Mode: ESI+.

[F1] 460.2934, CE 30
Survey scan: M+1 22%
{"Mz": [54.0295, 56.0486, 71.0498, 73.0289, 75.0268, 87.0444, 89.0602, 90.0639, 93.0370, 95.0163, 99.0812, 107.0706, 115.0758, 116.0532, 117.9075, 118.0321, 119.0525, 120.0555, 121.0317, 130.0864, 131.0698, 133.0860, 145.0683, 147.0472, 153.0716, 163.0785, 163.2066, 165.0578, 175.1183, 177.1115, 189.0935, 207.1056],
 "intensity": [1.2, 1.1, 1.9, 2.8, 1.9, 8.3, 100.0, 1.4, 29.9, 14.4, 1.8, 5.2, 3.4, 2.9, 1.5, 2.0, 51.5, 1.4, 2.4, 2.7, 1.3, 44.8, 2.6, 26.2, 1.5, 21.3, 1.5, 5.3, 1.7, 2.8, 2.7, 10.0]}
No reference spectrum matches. No confident formula. Low-mass fragments fit 133.0860 C6H13O3+, 107.0706 C4H11O3+, 89.0602 C4H9O2+, 87.0444 C4H7O2+. Often a marker: 133.0860 (polyethylene glycol unit), 89.0602 (polyethylene glycol unit); isomers are possible. RT 10.3 min.

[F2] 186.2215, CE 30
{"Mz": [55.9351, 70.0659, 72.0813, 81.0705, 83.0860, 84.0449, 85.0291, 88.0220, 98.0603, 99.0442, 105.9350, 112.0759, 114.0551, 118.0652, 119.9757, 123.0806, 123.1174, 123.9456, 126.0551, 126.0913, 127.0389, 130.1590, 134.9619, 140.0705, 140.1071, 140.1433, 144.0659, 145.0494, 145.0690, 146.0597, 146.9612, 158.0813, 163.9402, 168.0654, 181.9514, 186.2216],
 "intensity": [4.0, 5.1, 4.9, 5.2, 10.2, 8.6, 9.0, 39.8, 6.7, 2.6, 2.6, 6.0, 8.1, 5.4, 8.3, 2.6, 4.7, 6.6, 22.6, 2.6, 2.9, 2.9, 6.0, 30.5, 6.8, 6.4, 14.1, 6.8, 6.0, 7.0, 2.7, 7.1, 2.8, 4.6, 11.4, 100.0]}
Best ion formula, uncertain: C12H28N+. This spectrum alone may not be enough to confirm it. The spectrum may be mixed. RT 10.3 min.

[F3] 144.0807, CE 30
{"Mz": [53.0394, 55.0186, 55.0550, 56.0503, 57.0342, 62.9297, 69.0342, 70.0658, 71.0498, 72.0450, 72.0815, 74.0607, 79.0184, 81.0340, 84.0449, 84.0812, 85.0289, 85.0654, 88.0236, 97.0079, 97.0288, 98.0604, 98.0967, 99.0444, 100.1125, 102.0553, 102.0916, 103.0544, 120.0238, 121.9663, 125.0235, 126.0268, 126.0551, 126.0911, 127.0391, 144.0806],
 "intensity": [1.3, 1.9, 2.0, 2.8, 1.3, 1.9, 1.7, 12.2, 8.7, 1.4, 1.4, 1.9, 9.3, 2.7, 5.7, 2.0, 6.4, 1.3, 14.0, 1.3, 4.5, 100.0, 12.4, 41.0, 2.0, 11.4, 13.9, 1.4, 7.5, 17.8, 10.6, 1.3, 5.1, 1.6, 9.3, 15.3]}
Composition C10H10N+; not identified further. This ion alone may not settle the call. Much of the strong signal is not assigned to this ion. The spectrum may be mixed. RT 10.3 min.

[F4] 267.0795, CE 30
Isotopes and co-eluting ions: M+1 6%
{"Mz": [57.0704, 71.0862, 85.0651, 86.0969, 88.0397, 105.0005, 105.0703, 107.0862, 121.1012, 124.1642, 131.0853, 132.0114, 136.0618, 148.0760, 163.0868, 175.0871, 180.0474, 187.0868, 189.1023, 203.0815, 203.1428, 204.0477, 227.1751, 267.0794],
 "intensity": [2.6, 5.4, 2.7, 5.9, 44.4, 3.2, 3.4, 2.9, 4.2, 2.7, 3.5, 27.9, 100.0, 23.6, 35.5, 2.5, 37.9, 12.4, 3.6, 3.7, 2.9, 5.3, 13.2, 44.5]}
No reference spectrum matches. No confident formula. Low-mass fragments fit 136.0618 C5H6N5+, 88.0397 C3H6NO2+, 86.0969 C5H12N+, 71.0862 C5H11+. Often a marker: 136.0618 (protonated adenine); isomers are possible. RT 10.3 min.

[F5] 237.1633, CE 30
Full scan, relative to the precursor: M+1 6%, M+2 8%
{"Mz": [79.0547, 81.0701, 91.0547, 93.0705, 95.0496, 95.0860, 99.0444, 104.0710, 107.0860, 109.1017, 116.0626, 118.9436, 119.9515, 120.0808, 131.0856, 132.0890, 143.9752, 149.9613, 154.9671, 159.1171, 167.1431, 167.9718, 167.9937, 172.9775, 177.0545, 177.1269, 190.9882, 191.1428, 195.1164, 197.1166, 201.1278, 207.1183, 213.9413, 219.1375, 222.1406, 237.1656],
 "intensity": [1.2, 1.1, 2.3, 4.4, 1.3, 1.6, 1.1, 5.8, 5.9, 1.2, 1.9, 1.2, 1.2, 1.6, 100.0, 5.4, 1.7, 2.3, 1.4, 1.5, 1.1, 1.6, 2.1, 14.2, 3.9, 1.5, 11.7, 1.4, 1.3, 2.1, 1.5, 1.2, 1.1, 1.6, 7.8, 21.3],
 "assignment": ["", "", "", "C7H9+", "", "", "", "", "C8H11+", "", "", "", "", "", "C10H11+", "", "", "", "", "", "", "", "", "", "", "", "", "", "", "", "", "", "", "", "", "C18H21+ (precursor)"]}
Best ion formula, uncertain: C18H21+. This spectrum alone may not be enough to confirm it. RT 10.3 min.
Candidates, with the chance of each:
  1,1-bis(3,5-dimethylphenyl)ethanol, Cc1cc(C)cc(C(C)(O)c2cc(C)cc(C)c2)c1 as [M+H-H2O]+ (0.06)
  4-[1-(3,4-dimethylphenyl)ethenyl]-1,2-dimethylbenzene, C=C(c1ccc(C)c(C)c1)c1ccc(C)c(C)c1 as [M+H]+ (0.04)
  1-[1-(3,5-dimethylphenyl)ethenyl]-3,5-dimethylbenzene, C=C(c1cc(C)cc(C)c1)c1cc(C)cc(C)c1 as [M+H]+ (0.03)
  not listed (0.87)

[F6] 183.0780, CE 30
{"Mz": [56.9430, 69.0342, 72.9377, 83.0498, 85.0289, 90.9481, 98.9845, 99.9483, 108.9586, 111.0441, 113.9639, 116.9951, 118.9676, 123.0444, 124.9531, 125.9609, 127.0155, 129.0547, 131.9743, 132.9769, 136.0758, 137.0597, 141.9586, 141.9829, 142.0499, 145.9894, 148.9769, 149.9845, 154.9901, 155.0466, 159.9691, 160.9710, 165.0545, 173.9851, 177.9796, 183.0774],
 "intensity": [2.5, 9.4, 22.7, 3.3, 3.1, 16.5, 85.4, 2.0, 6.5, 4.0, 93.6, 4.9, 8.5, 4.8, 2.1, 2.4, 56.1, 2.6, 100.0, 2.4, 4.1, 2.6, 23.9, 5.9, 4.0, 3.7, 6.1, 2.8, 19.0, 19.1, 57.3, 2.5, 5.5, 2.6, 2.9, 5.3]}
Best ion formula, uncertain: C6H16O4P+. This spectrum alone may not be enough to confirm it. Much of the strong signal is not assigned to this ion. The spectrum may be mixed. RT 10.3 min.

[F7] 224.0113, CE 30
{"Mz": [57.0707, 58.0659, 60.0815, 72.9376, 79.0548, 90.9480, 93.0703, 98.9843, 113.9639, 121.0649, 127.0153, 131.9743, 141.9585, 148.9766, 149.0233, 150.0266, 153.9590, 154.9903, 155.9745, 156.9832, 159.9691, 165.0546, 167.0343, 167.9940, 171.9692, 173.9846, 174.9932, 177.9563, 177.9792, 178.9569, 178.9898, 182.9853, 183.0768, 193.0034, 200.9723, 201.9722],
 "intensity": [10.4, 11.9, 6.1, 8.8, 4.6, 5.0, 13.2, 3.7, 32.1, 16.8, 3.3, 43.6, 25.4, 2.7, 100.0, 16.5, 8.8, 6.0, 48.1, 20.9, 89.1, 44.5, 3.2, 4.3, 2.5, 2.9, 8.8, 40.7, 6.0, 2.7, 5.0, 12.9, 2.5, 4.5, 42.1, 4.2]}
Reads as inorganic or metal-containing ion. The spectrum may be mixed. RT 10.3 min.

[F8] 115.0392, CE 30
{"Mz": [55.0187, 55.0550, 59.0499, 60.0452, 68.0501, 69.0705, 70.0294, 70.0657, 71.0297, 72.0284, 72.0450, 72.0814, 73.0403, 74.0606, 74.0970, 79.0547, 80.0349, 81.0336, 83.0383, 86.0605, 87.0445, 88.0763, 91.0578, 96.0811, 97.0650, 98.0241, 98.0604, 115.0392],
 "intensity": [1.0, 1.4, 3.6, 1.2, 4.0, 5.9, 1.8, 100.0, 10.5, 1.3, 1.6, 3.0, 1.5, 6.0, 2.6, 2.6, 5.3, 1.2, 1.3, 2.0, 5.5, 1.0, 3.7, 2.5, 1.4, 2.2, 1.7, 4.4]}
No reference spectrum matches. No confident formula. Low-mass fragments fit 87.0445 C4H7O2+. The spectrum may be mixed. RT 10.3 min.

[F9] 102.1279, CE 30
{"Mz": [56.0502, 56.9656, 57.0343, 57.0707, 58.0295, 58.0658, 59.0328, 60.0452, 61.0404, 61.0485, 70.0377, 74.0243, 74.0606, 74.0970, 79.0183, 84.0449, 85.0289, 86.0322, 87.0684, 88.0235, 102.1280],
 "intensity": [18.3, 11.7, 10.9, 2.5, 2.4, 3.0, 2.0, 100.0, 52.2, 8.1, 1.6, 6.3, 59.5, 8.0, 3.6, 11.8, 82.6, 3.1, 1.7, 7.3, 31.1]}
Best ion formula, uncertain: C6H16N+. This spectrum alone may not be enough to confirm it. The spectrum may be mixed. RT 10.3 min.

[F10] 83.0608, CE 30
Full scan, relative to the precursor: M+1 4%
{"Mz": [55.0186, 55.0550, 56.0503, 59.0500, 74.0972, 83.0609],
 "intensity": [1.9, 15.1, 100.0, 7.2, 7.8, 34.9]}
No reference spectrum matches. No confident formula. Mass differences fit HCN to 56.0503. RT 10.3 min.

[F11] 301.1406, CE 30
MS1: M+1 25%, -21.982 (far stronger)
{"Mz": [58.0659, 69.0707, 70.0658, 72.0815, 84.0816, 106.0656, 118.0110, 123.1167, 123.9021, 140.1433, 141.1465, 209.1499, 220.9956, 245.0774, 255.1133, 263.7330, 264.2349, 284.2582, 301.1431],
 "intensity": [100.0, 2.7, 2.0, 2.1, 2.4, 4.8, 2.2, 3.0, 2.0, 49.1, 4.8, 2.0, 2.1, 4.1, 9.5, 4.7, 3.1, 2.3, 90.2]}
Composition C16H22NaO4+; not identified further. This ion alone may not settle the call. RT 10.3 min.

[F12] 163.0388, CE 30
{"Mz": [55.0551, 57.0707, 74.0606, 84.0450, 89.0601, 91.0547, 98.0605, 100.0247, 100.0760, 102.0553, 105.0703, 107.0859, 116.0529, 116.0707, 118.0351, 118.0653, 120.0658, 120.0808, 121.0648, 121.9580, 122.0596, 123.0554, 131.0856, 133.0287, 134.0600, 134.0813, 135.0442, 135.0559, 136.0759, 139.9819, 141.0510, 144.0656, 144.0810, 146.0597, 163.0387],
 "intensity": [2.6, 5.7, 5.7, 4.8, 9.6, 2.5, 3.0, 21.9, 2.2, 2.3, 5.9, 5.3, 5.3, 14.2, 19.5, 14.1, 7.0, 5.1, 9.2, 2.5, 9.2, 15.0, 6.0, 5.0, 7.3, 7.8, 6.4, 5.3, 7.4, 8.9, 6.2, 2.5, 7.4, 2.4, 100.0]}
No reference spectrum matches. No confident formula. Low-mass fragments fit 116.0707 C5H10NO2+, 102.0553 C4H8NO2+, 100.0760 C5H10NO+, 98.0605 C5H8NO+, 91.0547 C7H7+, 89.0601 C4H9O2+, 84.0450 C4H6NO+, 74.0606 C3H8NO+. Often a marker: 89.0601 (polyethylene glycol unit), 84.0450 (glutamate or glutamine fragment); isomers are possible. The spectrum may be mixed. RT 10.3 min.

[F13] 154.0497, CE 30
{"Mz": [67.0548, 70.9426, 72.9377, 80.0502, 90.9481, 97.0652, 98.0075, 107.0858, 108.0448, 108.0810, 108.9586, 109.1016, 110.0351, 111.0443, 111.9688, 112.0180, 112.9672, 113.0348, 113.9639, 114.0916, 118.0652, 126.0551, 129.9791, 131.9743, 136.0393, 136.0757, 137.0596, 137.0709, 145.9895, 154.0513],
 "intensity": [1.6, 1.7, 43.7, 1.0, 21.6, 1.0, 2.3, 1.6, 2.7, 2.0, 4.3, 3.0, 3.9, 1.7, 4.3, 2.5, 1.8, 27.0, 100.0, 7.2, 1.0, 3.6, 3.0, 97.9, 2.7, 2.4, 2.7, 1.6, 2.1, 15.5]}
Reads as inorganic or metal-containing ion. The spectrum may be mixed. RT 10.3 min.

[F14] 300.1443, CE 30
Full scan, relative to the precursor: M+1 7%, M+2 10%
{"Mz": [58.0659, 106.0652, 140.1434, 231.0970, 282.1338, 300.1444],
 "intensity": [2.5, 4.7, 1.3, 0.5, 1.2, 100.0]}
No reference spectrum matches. No confident formula. Mass differences fit H2O to 282.1338. Low-mass fragments fit 140.1434 C9H18N+, 106.0652 C7H8N+. RT 10.4 min.

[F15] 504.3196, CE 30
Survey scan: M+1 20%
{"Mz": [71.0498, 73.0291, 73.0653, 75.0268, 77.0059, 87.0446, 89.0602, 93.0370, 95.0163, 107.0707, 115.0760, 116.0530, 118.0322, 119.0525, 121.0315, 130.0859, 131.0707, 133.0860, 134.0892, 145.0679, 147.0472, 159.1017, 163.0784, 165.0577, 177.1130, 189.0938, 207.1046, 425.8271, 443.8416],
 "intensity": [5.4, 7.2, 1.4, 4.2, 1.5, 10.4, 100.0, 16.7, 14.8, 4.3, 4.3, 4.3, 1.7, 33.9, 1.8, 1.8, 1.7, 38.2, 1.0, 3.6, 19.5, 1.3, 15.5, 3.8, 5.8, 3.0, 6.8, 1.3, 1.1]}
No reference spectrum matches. No confident formula. Low-mass fragments fit 133.0860 C6H13O3+, 89.0602 C4H9O2+, 87.0446 C4H7O2+, 73.0291 C3H5O2+, 71.0498 C4H7O+. Often a marker: 133.0860 (polyethylene glycol unit), 89.0602 (polyethylene glycol unit); isomers are possible. RT 10.4 min.

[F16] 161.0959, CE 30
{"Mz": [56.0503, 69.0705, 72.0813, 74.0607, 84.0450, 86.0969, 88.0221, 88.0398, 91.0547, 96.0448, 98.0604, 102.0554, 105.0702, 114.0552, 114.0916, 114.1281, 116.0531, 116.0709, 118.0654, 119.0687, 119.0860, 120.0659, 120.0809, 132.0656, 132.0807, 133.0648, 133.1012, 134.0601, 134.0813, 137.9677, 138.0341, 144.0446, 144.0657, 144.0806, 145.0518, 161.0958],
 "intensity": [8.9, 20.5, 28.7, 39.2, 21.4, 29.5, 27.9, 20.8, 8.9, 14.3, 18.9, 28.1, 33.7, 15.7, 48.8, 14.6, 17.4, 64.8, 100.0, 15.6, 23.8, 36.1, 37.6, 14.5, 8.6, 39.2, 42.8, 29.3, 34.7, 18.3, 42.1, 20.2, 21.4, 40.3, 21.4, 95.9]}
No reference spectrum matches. No confident formula. Mass differences fit CO to 133.1012, C2H4 to 133.0648. Low-mass fragments fit 133.1012 C10H13+, 132.0807 C9H10N+, 120.0809 C8H10N+, 119.0860 C9H11+, 118.0654 C8H8N+, 114.1281 C7H16N+, 105.0702 C8H9+, 91.0547 C7H7+, 86.0969 C5H12N+, 69.0705 C5H9+. Often a marker: 120.0809 (phenylalanine immonium), 86.0969 (leucine or isoleucine immonium); isomers are possible. The spectrum may be mixed. RT 10.4 min.

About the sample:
Organism: Mus musculus
MS platform: Thermo Q Exactive Orbitrap
Study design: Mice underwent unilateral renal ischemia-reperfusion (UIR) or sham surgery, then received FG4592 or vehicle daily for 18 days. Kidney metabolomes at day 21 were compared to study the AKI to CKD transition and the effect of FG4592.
Method: positive mode
Time: day 21 after surgery
Treatment: sham surgery
Material: kidney
Strain: C57BL/6
Data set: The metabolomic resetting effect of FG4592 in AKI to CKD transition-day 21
